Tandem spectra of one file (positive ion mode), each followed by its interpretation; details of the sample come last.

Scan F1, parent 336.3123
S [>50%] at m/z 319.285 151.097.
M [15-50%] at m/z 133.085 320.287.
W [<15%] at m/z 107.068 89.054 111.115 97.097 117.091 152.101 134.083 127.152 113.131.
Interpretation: [M+NH4]+ of C18H38O4; probably Triethylene Glycol Monododecyl Ether, CCCCCCCCCCCCOCCOCCOCCO or a near isomer. Estimated probability 0.80. Observed at 27.5 min.
Candidates for C18H38O4 [M+NH4]+, with the chance of each: Triethylene Glycol Monododecyl Ether, CCCCCCCCCCCCOCCOCCOCCO 80%; other 20%
Annotated peaks: 319.285: C18H39O4+ (NH3 lost); 151.097: C6H15O4+; 111.115: C8H15+; 107.068: C4H11O3+

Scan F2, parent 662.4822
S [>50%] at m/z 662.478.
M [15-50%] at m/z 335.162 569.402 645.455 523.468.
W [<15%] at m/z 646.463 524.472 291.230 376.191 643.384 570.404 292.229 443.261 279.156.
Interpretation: Best ion formula, uncertain: C35H68NO10+. A better scan would help confirm this. Estimated probability 0.80. Observed at 27.6 min.
Annotated peaks: 662.478: precursor; 645.455: C35H65O10+ (NH3 lost); 569.402: C32H57O8+ (C3H11NO2 lost); 523.468: C33H63O4+; 376.191: C17H30NO8+; 335.162: C22H23O3+; 292.229: C18H30NO2+; 291.230: C19H31O2+; 279.156: C16H23O4+

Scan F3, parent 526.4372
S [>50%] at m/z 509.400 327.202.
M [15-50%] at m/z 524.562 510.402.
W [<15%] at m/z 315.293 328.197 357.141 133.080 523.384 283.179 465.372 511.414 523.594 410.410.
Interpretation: Ion C27H60NO8+, likely [M+NH4]+ of C27H56O8; structure open. Class: Organooxygen compounds. Estimated probability 0.80. Observed at 27.7 min.
Candidates for C27H56O8 [M+NH4]+, with the chance of each: CCCCCCCCCCCCCOCCOCCOCCOCCOCCOCCOCCO 12%; CC(C)CCCCCCCCCCOCCOCCOCCOCCOCCOCCOCCO 8%; other 80%
Annotated peaks: 509.400: C27H57O8+ (NH3 lost); 465.372: C25H53O7+ (C2H7NO lost); 328.197: C13H30NO8+; 327.202: C14H31O8+

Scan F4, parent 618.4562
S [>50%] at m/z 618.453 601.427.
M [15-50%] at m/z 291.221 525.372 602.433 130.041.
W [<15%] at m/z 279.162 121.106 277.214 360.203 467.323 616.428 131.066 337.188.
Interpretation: Best ion formula, uncertain: C33H64NO9+. A better scan would help confirm this. Estimated probability 0.79. Observed at 27.7 min.
Annotated peaks: 618.453: precursor; 601.427: C33H61O9+ (NH3 lost); 525.372: C30H53O7+ (C3H11NO2 lost); 467.323: C23H47O9+; 360.203: C17H30NO7+; 277.214: C18H29O2+

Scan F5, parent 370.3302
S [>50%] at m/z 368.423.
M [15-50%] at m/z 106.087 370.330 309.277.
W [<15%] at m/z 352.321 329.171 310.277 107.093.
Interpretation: Best ion formula, uncertain: C22H44NO3+. A better scan would help confirm this. Observed at 27.8 min.

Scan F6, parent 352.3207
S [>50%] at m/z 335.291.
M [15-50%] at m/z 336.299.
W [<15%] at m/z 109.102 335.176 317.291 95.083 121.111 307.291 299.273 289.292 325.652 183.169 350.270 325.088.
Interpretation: Best ion formula, uncertain: C22H42NO2+. Estimated probability 0.75. Observed at 27.8 min.
Annotated peaks: 335.291: C22H39O2+ (NH3 lost); 299.273: C22H35+ (2 H2O + NH3 lost); 109.102: C8H13+

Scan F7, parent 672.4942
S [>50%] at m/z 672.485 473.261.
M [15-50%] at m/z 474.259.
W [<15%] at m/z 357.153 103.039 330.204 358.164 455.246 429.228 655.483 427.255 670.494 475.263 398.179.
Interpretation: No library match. Formula candidates: C35H72NNaO7P+ 0.29; C37H71NO7P+ 0.22. Observed at 27.9 min.

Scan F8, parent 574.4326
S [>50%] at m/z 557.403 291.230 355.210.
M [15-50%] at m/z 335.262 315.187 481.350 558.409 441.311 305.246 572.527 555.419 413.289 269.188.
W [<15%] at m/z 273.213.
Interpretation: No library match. Formula: undetermined. Precursor loses NH3 to 557.403. Observed at 27.9 min.

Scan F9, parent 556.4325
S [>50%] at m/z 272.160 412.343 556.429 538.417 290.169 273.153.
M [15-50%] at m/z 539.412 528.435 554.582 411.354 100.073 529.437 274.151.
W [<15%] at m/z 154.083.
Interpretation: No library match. Formula: undetermined. Precursor loses H2O to 538.417, CO to 528.435. Observed at 28.0 min.

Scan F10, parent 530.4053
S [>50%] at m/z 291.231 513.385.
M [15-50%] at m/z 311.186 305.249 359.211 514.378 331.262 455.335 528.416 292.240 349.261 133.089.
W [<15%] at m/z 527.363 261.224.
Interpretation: Best ion formula, uncertain: C29H56NO7+. A better scan would help confirm this. Observed at 28.0 min.

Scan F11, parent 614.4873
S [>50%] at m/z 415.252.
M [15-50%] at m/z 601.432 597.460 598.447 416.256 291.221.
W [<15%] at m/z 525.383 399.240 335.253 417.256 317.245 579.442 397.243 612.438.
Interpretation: Ion C31H68NO10+, likely [M+NH4]+ of C31H64O10; structure open. A better scan would help confirm this. Estimated probability 0.72. Observed at 28.1 min.
Candidates for C31H64O10 [M+NH4]+, with the chance of each: CCCCCCCCCCCCCOCCOCCOCCOCCOCCOCCOCCOCCOCCO 26%; CC(C)CCCCCCCCCCOCCOCCOCCOCCOCCOCCOCCOCCOCCO 5%; CCCCCCCCCCC(C)COCCOCCOCCOCCOCCOCCOCCOCCOCCO 4%; other 65%
Annotated peaks: 598.447: C30H64NO10+ (CH4 lost); 597.460: C31H65O10+ (NH3 lost); 579.442: C31H63O9+ (H2O + NH3 lost); 415.252: C18H39O10+; 335.253: C21H35O3+; 317.245: C21H33O2+

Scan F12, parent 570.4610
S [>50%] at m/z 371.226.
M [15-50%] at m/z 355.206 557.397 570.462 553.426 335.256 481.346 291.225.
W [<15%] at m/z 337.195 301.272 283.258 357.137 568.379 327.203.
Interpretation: Best ion formula, uncertain: C29H64NO9+. A better scan would help confirm this. Observed at 28.1 min.

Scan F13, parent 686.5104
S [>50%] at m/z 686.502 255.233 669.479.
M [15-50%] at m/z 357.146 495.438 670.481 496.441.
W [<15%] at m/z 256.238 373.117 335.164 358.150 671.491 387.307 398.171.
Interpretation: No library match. Formula candidates: C38H73NO7P+ 0.29. Precursor loses NH3 to 669.479. Observed at 28.2 min.

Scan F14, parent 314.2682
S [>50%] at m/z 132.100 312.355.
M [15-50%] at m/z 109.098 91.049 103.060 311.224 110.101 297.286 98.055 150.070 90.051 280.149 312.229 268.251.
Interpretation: Best ion formula, uncertain: C18H36NO3+. Much of the strong signal is not assigned to this ion. Observed at 28.3 min.

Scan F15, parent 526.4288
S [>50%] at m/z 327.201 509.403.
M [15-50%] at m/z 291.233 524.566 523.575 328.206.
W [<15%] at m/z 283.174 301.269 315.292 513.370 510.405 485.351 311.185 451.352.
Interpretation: Ion C27H60NO8+, likely [M+NH4]+ of C27H56O8; structure open. A better scan would help confirm this. Estimated probability 0.83. Observed at 28.3 min.
Candidates for C27H56O8 [M+NH4]+, with the chance of each: CCCCCCCCCCCC(C)OCCOCCOCCOCCOCCOCCOCCO (in silico) 7%; CCCCCCCC(CCCCC)OCCOCCOCCOCCOCCOCCOCCO 4%; CCCCCCCCC(CCCC)OCCOCCOCCOCCOCCOCCOCCO 3%; CCCCCCC(CCCCCC)OCCOCCOCCOCCOCCOCCOCCO (in silico) 3%; other 83%
Annotated peaks: 509.403: C27H57O8+ (NH3 lost); 327.201: C14H31O8+; 283.174: C12H27O7+

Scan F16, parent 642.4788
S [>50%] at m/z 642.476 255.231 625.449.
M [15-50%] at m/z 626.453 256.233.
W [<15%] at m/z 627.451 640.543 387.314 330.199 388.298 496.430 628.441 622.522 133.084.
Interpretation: Tentatively CCCCCCCCCCCCCC(=O)OCCOCCOCCOCCOCCOCCOCCOCCOCCO or a related isomer (C32H64O11, [M+NH4]+). Class: Fatty Acyls. Estimated probability 0.61. Observed at 28.3 min.
Candidates for C32H64O11 [M+NH4]+, with the chance of each: CCCCCCCCCCCCCC(=O)OCCOCCOCCOCCOCCOCCOCCOCCOCCO 61%; other 39%
Annotated peaks: 642.476: precursor; 625.449: C32H65O11+ (NH3 lost); 496.430: C30H58NO4+; 255.231: C16H31O2+; 133.084: C6H13O3+

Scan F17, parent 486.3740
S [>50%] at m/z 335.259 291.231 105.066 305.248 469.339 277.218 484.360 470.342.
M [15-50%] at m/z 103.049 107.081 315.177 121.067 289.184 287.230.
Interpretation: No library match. Formula: undetermined. Observed at 28.3 min.

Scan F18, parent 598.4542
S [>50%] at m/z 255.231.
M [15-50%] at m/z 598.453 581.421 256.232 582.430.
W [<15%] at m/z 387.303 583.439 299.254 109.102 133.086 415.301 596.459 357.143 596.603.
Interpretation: Tentatively CCCCCCCCCCCCCC(=O)OCCOCCOCCOCCOCCOCCOCCOCCO or a related isomer (C30H60O10, [M+NH4]+). Class: Fatty Acyls. Estimated probability 0.51. Observed at 28.4 min.
Candidates for C30H60O10 [M+NH4]+, with the chance of each: CCCCCCCCCCCCCC(=O)OCCOCCOCCOCCOCCOCCOCCOCCO 42%; other 58%
Annotated peaks: 598.453: precursor; 581.421: C30H61O10+ (NH3 lost); 299.254: C18H35O3+; 255.231: C16H31O2+; 133.086: C6H13O3+; 109.102: C8H13+

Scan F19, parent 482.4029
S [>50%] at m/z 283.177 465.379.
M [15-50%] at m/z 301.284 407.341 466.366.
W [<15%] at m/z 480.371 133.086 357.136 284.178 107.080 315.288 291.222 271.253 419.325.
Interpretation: Ion formula C25H56NO7+; adduct and structure open. A better scan would help confirm this. Observed at 28.4 min.

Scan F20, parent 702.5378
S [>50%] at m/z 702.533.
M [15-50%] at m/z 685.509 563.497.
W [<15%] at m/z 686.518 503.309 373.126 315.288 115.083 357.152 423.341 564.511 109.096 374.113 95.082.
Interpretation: Best ion formula, uncertain: C35H76NO12+. The call may need more than this one scan. Observed at 28.5 min.

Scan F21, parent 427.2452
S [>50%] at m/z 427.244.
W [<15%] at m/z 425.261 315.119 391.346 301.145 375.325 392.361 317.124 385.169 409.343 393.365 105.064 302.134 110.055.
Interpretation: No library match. Formula: undetermined. By mass alone: 105.064 C3H9N2O2+. Observed at 28.6 min.

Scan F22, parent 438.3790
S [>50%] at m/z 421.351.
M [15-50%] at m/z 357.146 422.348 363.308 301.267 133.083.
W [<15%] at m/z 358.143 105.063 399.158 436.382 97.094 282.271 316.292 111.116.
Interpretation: Ion formula C23H52NO6+; adduct and structure open. Class: Organooxygen compounds. A better scan would help confirm this. Estimated probability 0.91. Observed at 28.6 min.
Annotated peaks: 422.348: C22H48NO6+ (CH4 lost); 421.351: C23H49O6+ (NH3 lost); 363.308: C20H43O5+ (C3H9NO lost); 111.116: C8H15+

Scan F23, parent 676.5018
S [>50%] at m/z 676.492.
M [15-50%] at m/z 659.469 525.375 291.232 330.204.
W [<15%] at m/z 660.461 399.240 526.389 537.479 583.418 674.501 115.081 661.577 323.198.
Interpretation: Best ion formula, uncertain: C36H70NO10+. A better scan would help confirm this. Estimated probability 0.71. Observed at 28.6 min.
Annotated peaks: 676.492: precursor; 660.461: C35H66NO10+ (CH4 lost); 659.469: C36H67O10+ (NH3 lost); 583.418: C33H59O8+ (C3H11NO2 lost); 537.479: C34H65O4+; 526.389: C26H56NO9+; 330.204: C20H28NO3+; 323.198: C22H27O2+; 291.232: C19H31O2+

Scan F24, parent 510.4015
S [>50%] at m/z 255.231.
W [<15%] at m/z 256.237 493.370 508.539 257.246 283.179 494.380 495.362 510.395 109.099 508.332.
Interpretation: Tentatively CCCCCCCCCCCCCC(=O)OCCOCCOCCOCCOCCOCCO or a related isomer (C26H52O8, [M+NH4]+). Class: Fatty Acyls. Estimated probability 0.57. Observed at 28.7 min.
Candidates for C26H52O8 [M+NH4]+, with the chance of each: CCCCCCCCCCCCCC(=O)OCCOCCOCCOCCOCCOCCO 57%; other 43%
Annotated peaks: 510.395: precursor; 493.370: C26H53O8+ (NH3 lost); 255.231: C16H31O2+

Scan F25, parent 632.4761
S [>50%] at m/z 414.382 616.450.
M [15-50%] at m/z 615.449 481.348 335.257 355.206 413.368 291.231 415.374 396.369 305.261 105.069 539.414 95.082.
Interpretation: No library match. Formula: undetermined. Precursor loses NH3 to 615.449. Observed at 28.7 min.

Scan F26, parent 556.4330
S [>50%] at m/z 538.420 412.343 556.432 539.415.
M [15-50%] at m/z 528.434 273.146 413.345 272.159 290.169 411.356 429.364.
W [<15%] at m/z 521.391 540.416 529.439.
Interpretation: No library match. Formula: undetermined. Precursor loses H2O to 538.420, CO to 528.434, H2O + NH3 to 521.391. Observed at 28.7 min.

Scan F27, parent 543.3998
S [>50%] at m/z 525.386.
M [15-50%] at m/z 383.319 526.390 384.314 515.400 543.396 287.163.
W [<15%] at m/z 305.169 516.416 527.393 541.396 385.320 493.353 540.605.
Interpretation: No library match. Formula candidates: C36H51N2O2+ 0.22. Precursor loses H2O to 525.386, CO to 515.400. Observed at 28.8 min.

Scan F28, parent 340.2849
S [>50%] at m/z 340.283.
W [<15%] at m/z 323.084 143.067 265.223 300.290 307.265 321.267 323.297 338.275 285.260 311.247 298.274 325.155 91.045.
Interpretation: Best ion formula, uncertain: C20H38NO3+. Observed at 28.8 min.

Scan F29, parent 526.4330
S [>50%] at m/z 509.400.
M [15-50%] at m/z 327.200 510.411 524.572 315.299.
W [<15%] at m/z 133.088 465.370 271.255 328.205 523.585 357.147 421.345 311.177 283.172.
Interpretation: Ion C27H60NO8+, likely [M+NH4]+ of C27H56O8; structure open. Class: Organooxygen compounds. Estimated probability 0.80. Observed at 28.9 min.
Candidates for C27H56O8 [M+NH4]+, with the chance of each: CCCCCCCCCCCCCOCCOCCOCCOCCOCCOCCOCCO 11%; CC(C)CCCCCCCCCCOCCOCCOCCOCCOCCOCCOCCO 8%; other 81%
Annotated peaks: 509.400: C27H57O8+ (NH3 lost); 327.200: C14H31O8+; 283.172: C12H27O7+

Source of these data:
Organism: Bacteria (unidentified marine isolate)
MS platform: micrOTOF-Q II
Run details: extract: ethyl acetate; insecticidal activity class: C; material: bacterial culture extract; medium: A1 liquid medium; method: C18 reverse phase, ESI positive, micrOTOF-Q II
Dataset: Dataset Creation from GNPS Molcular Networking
Keywords: Marine, Bacteria
Accession: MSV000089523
